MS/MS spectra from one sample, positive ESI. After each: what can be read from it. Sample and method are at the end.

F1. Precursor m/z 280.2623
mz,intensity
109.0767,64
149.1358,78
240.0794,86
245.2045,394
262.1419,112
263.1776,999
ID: Composition C18H34NO+; not identified further. This scan alone may not settle the call. Some main peaks are unassigned, so the spectrum may be mixed. Elutes at 858 s.

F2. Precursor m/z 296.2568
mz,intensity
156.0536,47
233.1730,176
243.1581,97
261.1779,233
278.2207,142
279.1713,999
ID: Composition C18H34NO2+; not identified further. This scan alone may not settle the call. Some main peaks are unassigned, so the spectrum may be mixed. Elutes at 888 s.

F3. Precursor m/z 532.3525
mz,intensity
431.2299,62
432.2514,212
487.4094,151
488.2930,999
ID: Candidate ion formulas, none certain: C31H51NO4P+ (50% of fragment height). The first would be C31H50NO4P as [M+H]+. Elutes at 844 s.

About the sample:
Organism: Mus musculus
Acquired on: LTQ Orbitrap Velos
Sample: strain: C57BL/6J; treatment: mock (PBS); material: brain cortex; method: LC-MS/MS lipidomics, positive mode, C18 150 mm; time: 6 days; extract: MPLEx chloroform/methanol, lipid phase
Title: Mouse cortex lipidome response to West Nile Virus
